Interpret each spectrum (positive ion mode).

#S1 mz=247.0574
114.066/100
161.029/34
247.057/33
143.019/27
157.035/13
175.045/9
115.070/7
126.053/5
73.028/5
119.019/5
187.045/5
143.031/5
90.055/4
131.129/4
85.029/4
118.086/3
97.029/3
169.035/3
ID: Best ion formula, uncertain: C6H16O8P+. The call may need more than this one scan. RT 17 s.

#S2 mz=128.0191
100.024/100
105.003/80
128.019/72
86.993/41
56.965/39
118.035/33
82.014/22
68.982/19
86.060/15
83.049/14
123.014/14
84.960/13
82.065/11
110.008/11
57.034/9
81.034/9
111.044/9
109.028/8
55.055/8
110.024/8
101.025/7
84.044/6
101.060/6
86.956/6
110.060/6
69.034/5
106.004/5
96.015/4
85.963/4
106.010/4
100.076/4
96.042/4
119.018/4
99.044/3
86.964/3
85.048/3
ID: Probably not a sample metabolite as such: magnesium adduct ion, MgC3H6NO3+. Confidence 0.87. RT 22 s.

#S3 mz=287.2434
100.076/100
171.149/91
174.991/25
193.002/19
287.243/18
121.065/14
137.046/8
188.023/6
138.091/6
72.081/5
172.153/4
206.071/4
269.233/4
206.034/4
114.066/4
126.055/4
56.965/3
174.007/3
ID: Tentatively N1,N12-Diacetylspermine, CC(=O)NCCCNCCCCNCCCNC(C)=O (C14H30N4O2, [M+H]+). Confidence 0.61. RT 22 s.
Peak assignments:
  72.081 C4H10N+
  100.076 C5H10NO+
  121.065 C8H9O+
  138.091 C8H12NO+
  171.149 C9H19N2O+
  269.233 C14H29N4O+ (H2O lost)
  287.243 C14H31N4O2+ precursor
Chance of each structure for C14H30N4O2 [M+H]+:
  N1,N12-Diacetylspermine, CC(=O)NCCCNCCCCNCCCNC(C)=O (0.61)
  other (0.39)

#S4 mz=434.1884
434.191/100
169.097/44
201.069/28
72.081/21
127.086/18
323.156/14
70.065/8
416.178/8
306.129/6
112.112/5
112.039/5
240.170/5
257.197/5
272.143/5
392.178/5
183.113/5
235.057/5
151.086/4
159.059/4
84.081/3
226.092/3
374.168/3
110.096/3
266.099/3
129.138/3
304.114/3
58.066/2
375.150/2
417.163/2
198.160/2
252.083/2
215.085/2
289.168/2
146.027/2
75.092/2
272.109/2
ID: Ion C17H32N5O4S2+, likely [M+H]+ of C17H31N5O4S2; structure open. Confidence 0.87. RT 23 s.
Peak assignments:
  58.066 C3H8N+
  70.065 C4H8N+
  72.081 C4H10N+
  75.092 C3H11N2+
  84.081 C5H10N+
  110.096 C7H12N+
  112.039 C5H6NO2+
  112.112 C7H14N+
  127.086 C6H11N2O+
  129.138 C7H17N2+
  146.027 C5H8NO2S+
  151.086 C8H11N2O+
  159.059 C6H11N2OS+
  169.097 C8H13N2O2+
  183.113 C9H15N2O2+
  198.160 C10H20N3O+
  226.092 C8H20NO2S2+
  240.170 C12H22N3O2+
  257.197 C12H25N4O2+
  266.099 C9H20N3O2S2+
  272.143 C12H22N3O2S+
  289.168 C12H25N4O2S+
  304.114 C12H22N3O2S2+
  306.129 C12H24N3O2S2+
  323.156 C12H27N4O2S2+
  374.168 C15H28N5O2S2+ (C2H4O2 lost)
  375.150 C15H27N4O3S2+ (C2H5NO lost)
  392.178 C15H30N5O3S2+ (C2H2O lost)
  416.178 C17H30N5O3S2+ (H2O lost)
  417.163 C17H29N4O4S2+ (NH3 lost)
  434.191 C17H32N5O4S2+ precursor

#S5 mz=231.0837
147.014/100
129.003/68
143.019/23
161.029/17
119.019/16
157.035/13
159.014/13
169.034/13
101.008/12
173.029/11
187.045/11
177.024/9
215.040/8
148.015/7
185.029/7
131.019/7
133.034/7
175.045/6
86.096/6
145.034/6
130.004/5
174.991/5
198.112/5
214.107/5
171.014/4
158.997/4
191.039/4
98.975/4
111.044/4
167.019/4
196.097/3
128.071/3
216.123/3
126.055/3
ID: The ion is C8H16NaO6+. Another ion of the same compound would help confirm this. Much of the strong signal is not assigned to this ion. RT 21 s.

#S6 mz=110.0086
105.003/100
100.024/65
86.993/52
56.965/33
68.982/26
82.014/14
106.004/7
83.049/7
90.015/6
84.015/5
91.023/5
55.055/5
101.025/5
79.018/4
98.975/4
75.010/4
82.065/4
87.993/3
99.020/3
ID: Probably not a sample metabolite as such: magnesium adduct ion, MgC3H4NO2+. Confidence 0.96. RT 20 s.

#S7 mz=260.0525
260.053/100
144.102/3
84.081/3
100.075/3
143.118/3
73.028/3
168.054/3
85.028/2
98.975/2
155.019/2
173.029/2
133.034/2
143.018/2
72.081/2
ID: Ion C8H15KNO6+, likely [M+K]+ of C8H15NO6; structure open. Another ion of the same compound would help confirm this. Confidence 0.81. RT 18 s.
Peak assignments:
  72.081 C4H10N+
  73.028 C3H5O2+
  84.081 C5H10N+
  85.028 C4H5O2+
  100.075 C5H10NO+
  260.053 C8H15KNO6+ precursor

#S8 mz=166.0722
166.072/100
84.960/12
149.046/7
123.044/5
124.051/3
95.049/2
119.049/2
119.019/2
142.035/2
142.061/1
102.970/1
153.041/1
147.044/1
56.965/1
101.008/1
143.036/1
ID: Ion C6H8N5O+, likely [M+H]+ of C6H7N5O; structure open. RT 22 s.

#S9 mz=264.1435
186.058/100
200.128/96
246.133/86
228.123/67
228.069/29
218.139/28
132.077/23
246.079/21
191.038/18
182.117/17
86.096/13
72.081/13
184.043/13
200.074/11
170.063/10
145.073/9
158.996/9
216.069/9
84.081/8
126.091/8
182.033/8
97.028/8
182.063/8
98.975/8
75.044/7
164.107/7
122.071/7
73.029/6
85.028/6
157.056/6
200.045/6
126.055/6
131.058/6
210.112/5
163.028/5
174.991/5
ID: Ion C11H22NO6+, likely [M+H]+ of C11H21NO6; structure open. Confidence 0.95. RT 23 s.
Peak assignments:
  72.081 C4H10N+
  73.029 C3H5O2+
  75.044 C3H7O2+
  84.081 C5H10N+
  85.028 C4H5O2+
  86.096 C5H12N+
  97.028 C5H5O2+
  126.055 C6H8NO2+
  126.091 C7H12NO+
  164.107 C10H14NO+
  182.117 C10H16NO2+ (CH6O4 lost)
  200.128 C10H18NO3+ (CH2O2 + H2O lost)
  210.112 C11H16NO3+ (3 H2O lost)
  218.139 C10H20NO4+ (CH2O2 lost)
  228.123 C11H18NO4+ (2 H2O lost)
  246.133 C11H20NO5+ (H2O lost)
Chance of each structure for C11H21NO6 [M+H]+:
  CC(C)CC(NC(C=O)C(O)C(O)CO)C(=O)O (in silico) (0.07)
  CC(C)CC(NCC(=O)C(O)C(O)CO)C(=O)O (0.04)
  other (0.89)

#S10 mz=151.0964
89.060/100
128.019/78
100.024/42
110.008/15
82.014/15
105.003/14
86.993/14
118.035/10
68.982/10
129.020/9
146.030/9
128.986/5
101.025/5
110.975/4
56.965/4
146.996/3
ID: Likely Triethylene glycol, OCCOCCOCCO (C6H14O4, [M+H]+). Much of the strong signal is not assigned to this ion. RT 23 s.

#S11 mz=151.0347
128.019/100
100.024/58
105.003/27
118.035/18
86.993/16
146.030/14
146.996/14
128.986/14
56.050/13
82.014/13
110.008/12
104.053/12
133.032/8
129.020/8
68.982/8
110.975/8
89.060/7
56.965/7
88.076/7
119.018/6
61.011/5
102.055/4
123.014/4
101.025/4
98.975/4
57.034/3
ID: Probably not a sample metabolite as such: magnesium adduct ion, MgC5H7N2O2+. Confidence 0.79. RT 19 s.

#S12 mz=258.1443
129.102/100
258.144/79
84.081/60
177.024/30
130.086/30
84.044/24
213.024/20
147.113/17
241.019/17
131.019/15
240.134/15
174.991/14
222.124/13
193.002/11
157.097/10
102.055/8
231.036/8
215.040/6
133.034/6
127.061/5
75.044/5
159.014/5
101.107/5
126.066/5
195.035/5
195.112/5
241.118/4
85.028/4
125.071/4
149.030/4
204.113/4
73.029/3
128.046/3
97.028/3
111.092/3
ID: Ion C11H20N3O4+, likely [M+H]+ of C11H19N3O4; structure open. Confidence 0.81. RT 22 s.
Peak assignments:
  75.044 C3H7O2+
  84.044 C4H6NO+
  84.081 C5H10N+
  101.107 C5H13N2+
  102.055 C4H8NO2+
  126.066 C5H8N3O+
  129.102 C6H13N2O+
  130.086 C6H12NO2+
  147.113 C6H15N2O2+
  157.097 C7H13N2O2+
  195.112 C10H15N2O2+ (CH5NO2 lost)
  222.124 C11H16N3O2+ (2 H2O lost)
  240.134 C11H18N3O3+ (H2O lost)
  241.118 C11H17N2O4+ (NH3 lost)
  258.144 C11H20N3O4+ precursor

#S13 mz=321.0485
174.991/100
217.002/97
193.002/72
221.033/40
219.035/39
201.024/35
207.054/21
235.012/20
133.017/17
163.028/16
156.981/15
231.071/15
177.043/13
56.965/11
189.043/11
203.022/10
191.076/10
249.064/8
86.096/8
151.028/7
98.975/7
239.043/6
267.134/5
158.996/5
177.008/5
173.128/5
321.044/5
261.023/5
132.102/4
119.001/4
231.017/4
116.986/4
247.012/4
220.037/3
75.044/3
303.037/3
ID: Neutral losses: C6H10O4 to 174.991. By mass alone: 86.096 C5H12N+. No formula scored well. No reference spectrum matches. RT 23 s.

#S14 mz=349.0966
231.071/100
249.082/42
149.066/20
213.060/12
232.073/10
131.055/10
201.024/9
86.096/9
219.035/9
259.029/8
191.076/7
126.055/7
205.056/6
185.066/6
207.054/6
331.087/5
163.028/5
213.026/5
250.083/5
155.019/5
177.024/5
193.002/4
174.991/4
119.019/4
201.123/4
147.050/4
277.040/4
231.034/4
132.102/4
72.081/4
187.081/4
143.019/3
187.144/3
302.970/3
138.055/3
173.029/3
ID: By mass alone: 126.055 C6H8NO2+, 86.096 C5H12N+. Ranked ion formulas (unconfirmed): C15H17N4O4S+ 0.19. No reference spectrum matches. RT 23 s.

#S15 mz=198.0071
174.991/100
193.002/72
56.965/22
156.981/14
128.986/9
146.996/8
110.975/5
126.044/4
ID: Probably not a sample metabolite as such: calcium adduct ion, CaC6H8NO4+. Confidence 0.94. RT 23 s.

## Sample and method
Source: Homo sapiens
Acquired on: Q Exactive
Study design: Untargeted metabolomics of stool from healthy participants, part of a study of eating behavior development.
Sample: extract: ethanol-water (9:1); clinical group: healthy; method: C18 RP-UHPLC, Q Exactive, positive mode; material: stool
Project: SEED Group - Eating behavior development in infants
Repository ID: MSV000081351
